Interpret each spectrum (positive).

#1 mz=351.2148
* 67.0547 <2> (C5H7+)
* 69.0703 <1> (C5H9+)
* 81.0701 <1> (C6H9+)
* 93.0701 <1> (C7H9+)
* 95.0856 <2> (C7H11+)
* 97.1013 <1> (C7H13+)
* 99.0803 <1> (C6H11O+)
* 107.0858 <2> (C8H11+)
* 109.1013 <2> (C8H13+)
* 121.1013 <1> (C9H13+)
* 125.0961 <1> (C8H13O+)
* 147.1174 <1> (C11H15+)
* 157.1016 <1> (C12H13+ (C6H19NaO5 lost))
* 165.0893 <2> (C8H14NaO2+ (C10H18O3 lost))
* 189.1124 <1> (C9H17O4+ (C9H15NaO lost))
* 253.1960 <1>
* 333.2048 <2> (C18H30NaO4+ (H2O lost))
* 351.2150 <100> (C18H32NaO5+ precursor)
C18H32NaO5+; most likely C18H32O5 as [M+Na]+. No structure assigned. Another ion of the same compound would help confirm this. Confidence 0.75. Observed at 3.2 min.

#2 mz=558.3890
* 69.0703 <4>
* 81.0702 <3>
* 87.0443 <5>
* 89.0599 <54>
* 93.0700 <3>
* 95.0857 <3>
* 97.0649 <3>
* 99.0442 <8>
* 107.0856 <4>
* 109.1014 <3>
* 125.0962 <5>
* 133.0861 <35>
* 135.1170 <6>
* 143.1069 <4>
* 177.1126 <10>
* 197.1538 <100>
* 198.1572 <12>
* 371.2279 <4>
Small ions: 135.1170 C10H15+, 89.0599 C4H9O2+, 87.0443 C4H7O2+. Commonly read as 89.0599 (polyethylene glycol unit), though other structures fit. No formula scored well. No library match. Observed at 3.2 min.

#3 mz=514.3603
* 69.0704 <5> (C5H9+)
* 81.0700 <5> (C6H9+)
* 87.0443 <5> (C4H7O2+)
* 89.0599 <59> (C4H9O2+)
* 93.0701 <5> (C7H9+)
* 95.0856 <6> (C7H11+)
* 99.0442 <11> (C5H7O2+)
* 107.0857 <6> (C8H11+)
* 109.1014 <7> (C8H13+)
* 123.0806 <4> (C8H11O+)
* 125.0963 <7> (C8H13O+)
* 133.0861 <46> (C6H13O3+)
* 135.1169 <8> (C10H15+)
* 177.1128 <11> (C8H17O4+)
* 197.1538 <100> (C12H21O2+)
* 198.1570 <13>
* 327.2018 <6> (C14H31O8+ (C10H21NO2 lost))
* 479.3206 <5> (C24H47O9+ (H2O + NH3 lost))
C24H52NO10+; most likely C24H48O10 as [M+NH4]+. No structure assigned. Confidence 0.87. Observed at 3.2 min.

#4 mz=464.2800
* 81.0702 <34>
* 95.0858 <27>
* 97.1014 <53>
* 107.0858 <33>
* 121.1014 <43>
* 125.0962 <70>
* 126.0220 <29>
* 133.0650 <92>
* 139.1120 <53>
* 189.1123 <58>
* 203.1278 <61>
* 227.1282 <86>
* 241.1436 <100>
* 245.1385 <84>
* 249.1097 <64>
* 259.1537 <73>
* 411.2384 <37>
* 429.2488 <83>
Small ions: 121.1014 C9H13+, 107.0858 C8H11+, 97.1014 C7H13+, 95.0858 C7H11+, 81.0702 C6H9+. No formula scored well. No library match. Observed at 3.2 min.

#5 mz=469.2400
* 81.0702 <9> (C6H9+)
* 83.0858 <8> (C6H11+)
* 89.0599 <25> (C4H9O2+)
* 95.0857 <13> (C7H11+)
* 97.1013 <17> (C7H13+)
* 99.0441 <9> (C5H7O2+)
* 107.0858 <11> (C8H11+)
* 109.1015 <9> (C8H13+)
* 125.0963 <23> (C8H13O+)
* 133.0652 <8> (C9H9O+)
* 133.0861 <18> (C6H13O3+)
* 133.1012 <13> (C10H13+)
* 140.0684 <38>
* 189.1119 <13> (C9H17O4+)
* 197.1537 <11> (C12H21O2+)
* 225.1109 <8> (C10H18NaO4+)
* 227.1280 <9> (C12H19O4+)
* 469.2400 <100> (C22H38NaO9+ precursor)
C22H38NaO9+; most likely C22H38O9 as [M+Na]+. No structure assigned. This scan alone may not settle the call. Confidence 0.88. Observed at 3.2 min.

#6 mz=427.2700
* 59.0497 <15> (C3H7O+)
* 71.0495 <8> (C4H7O+)
* 81.0702 <8> (C6H9+)
* 89.0599 <9> (C4H9O2+)
* 95.0857 <11> (C7H11+)
* 99.0442 <13> (C5H7O2+)
* 105.0337 <8> (C7H5O+)
* 107.0857 <11> (C8H11+)
* 109.1013 <9> (C8H13+)
* 123.0807 <9> (C8H11O+)
* 125.0964 <11> (C8H13O+)
* 127.1119 <8> (C8H15O+)
* 137.0962 <8> (C9H13O+)
* 149.0599 <56> (C9H9O2+)
* 159.0659 <8> (C7H11O4+)
* 183.1019 <9> (C10H15O3+)
* 393.2250 <8>
* 427.2683 <100> (C23H39O7+ precursor)
Ion formula probably C23H39O7+. This scan alone may not settle the call. Confidence 0.52. Observed at 3.2 min.

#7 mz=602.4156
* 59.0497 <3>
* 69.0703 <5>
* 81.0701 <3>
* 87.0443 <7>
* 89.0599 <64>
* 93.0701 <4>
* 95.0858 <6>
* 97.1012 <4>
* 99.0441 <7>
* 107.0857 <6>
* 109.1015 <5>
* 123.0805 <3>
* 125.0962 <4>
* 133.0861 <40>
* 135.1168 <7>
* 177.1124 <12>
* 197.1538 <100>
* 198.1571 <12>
Small ions: 135.1168 C10H15+, 107.0857 C8H11+, 95.0858 C7H11+, 89.0599 C4H9O2+, 87.0443 C4H7O2+, 69.0703 C5H9+. Commonly read as 89.0599 (polyethylene glycol unit), though other structures fit. Ranked ion formulas (unconfirmed): C30H62NNaO7P+, score 0.42. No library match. Observed at 3.2 min.

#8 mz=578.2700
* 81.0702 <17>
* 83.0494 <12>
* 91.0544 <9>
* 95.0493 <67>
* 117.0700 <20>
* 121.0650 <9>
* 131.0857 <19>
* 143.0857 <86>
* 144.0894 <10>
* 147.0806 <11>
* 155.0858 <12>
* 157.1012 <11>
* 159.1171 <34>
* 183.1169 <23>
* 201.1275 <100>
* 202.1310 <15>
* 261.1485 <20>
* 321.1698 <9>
Small ions: 159.1171 C12H15+, 157.1012 C12H13+, 155.0858 C12H11+, 143.0857 C11H11+, 131.0857 C10H11+, 117.0700 C9H9+, 91.0544 C7H7+, 81.0702 C6H9+. No formula scored well. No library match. Observed at 3.2 min.

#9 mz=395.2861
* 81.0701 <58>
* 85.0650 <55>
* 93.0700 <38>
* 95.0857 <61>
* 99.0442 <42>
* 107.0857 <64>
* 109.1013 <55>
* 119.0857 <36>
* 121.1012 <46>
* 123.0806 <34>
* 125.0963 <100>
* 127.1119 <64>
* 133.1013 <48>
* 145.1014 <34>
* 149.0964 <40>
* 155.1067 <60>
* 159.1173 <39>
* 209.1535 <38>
Small ions: 159.1173 C12H15+, 145.1014 C11H13+, 133.1013 C10H13+, 121.1012 C9H13+, 119.0857 C9H11+, 109.1013 C8H13+, 107.0857 C8H11+, 95.0857 C7H11+, 93.0700 C7H9+, 81.0701 C6H9+. No formula scored well. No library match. Observed at 3.2 min.

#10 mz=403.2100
* 67.0547 <11> (C5H7+)
* 81.0702 <13> (C6H9+)
* 93.0702 <11> (C7H9+)
* 95.0856 <14> (C7H11+)
* 97.1013 <10> (C7H13+)
* 107.0857 <14> (C8H11+)
* 109.1014 <18> (C8H13+)
* 121.1013 <10> (C9H13+)
* 123.1168 <9> (C9H15+)
* 125.0963 <19> (C8H13O+)
* 133.1013 <11> (C10H13+)
* 139.1118 <9> (C9H15O+)
* 173.1171 <9> (C9H17O3+)
* 189.1122 <11> (C9H17O4+)
* 229.1440 <11> (C12H21O4+ (C9H11NaO2 lost))
* 275.2001 <13>
* 293.2114 <9> (C18H29O3+ (C3H3NaO3 lost))
* 403.2086 <100> (C21H32NaO6+ precursor)
A weak lead: MG 18:5;O2, C21H32O6, [M+Na]+. Another ion of the same compound would help confirm this. Confidence 0.70. Observed at 3.2 min.

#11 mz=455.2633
* 81.0700 <10> (C6H9+)
* 93.0702 <11> (C7H9+)
* 95.0856 <13> (C7H11+)
* 99.0443 <11> (C5H7O2+)
* 107.0856 <12> (C8H11+)
* 109.1015 <9> (C8H13+)
* 121.1011 <10> (C9H13+)
* 123.0806 <10> (C8H11O+)
* 125.0962 <13> (C8H13O+)
* 140.0685 <9>
* 193.1227 <10> (C12H17O2+)
* 211.1326 <19> (C12H19O3+)
* 269.1357 <49> (C12H22NaO5+ (C10H18O3 lost))
* 282.2789 <10>
* 385.3101 <9>
* 409.2571 <56> (C21H38NaO6+ (CH2O2 lost))
* 410.2610 <12>
* 455.2637 <100> (C22H40NaO8+ precursor)
Ion formula probably C22H40NaO8+. Another ion of the same compound would help confirm this. Confidence 0.61. Observed at 3.2 min.

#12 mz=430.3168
* 67.0546 <30> (C5H7+)
* 69.0703 <33> (C5H9+)
* 81.0701 <44> (C6H9+)
* 83.0858 <30> (C6H11+)
* 93.0701 <42> (C7H9+)
* 95.0856 <37> (C7H11+)
* 97.1014 <56> (C7H13+)
* 99.0442 <31> (C5H7O2+)
* 107.0856 <55> (C8H11+)
* 109.1013 <36> (C8H13+)
* 121.1013 <57> (C9H13+)
* 125.0962 <100> (C8H13O+)
* 133.1013 <34> (C10H13+)
* 139.1118 <39> (C9H15O+)
* 189.1122 <46> (C9H17O4+)
* 227.1281 <34> (C12H19O4+)
* 275.2002 <90>
* 349.2377 <64> (C21H33O4+ (C2H11NO2 lost))
Ion formula probably C23H44NO6+. Confidence 0.76. Observed at 3.3 min.

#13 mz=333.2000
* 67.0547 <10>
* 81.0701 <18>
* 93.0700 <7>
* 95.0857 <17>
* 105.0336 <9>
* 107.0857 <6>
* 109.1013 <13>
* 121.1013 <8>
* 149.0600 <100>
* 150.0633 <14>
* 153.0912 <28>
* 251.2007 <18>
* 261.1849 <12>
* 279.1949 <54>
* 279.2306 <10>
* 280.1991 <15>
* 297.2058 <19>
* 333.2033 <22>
Small ions: 121.1013 C9H13+, 109.1013 C8H13+, 107.0857 C8H11+, 95.0857 C7H11+, 93.0700 C7H9+, 81.0701 C6H9+, 67.0547 C5H7+. No formula scored well. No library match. Observed at 3.3 min.

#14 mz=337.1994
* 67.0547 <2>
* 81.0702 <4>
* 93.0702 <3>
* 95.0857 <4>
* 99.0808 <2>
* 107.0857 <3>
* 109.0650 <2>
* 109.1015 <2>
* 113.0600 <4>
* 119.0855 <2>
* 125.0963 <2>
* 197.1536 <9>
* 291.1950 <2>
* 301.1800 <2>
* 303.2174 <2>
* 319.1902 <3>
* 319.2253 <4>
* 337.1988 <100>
Precursor loses H2O to 319.1902, 2 H2O to 301.1800, CH2O2 to 291.1950. Ranked ion formulas (unconfirmed): C19H29O5+, score 0.79. Assuming C19H29O5+: assigned ions: 319.1902 C19H27O4+, 301.1800 C19H25O3+, 291.1950 C18H27O3+, 197.1536 C12H21O2+, 125.0963 C8H13O+, 119.0855 C9H11+, 113.0600 C6H9O2+, 109.1015 C8H13+, 109.0650 C7H9O+, 107.0857 C8H11+, 99.0808 C6H11O+, 95.0857 C7H11+, 93.0702 C7H9+, 81.0702 C6H9+, 67.0547 C5H7+. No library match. Observed at 3.3 min.

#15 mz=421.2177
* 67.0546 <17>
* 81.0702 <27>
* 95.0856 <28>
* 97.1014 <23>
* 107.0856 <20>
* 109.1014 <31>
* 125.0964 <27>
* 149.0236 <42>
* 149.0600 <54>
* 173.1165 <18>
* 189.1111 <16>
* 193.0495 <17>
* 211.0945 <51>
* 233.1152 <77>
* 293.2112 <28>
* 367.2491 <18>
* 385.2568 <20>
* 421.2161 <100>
Small ions: 109.1014 C8H13+, 107.0856 C8H11+, 97.1014 C7H13+, 95.0856 C7H11+, 81.0702 C6H9+, 67.0546 C5H7+. No formula scored well. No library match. Observed at 3.3 min.

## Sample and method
Species: Homo sapiens
Instrument: Q Exactive
Method: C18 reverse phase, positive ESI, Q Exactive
Material: feces
Time: day 3
Extract: ethanol-water (9:1)
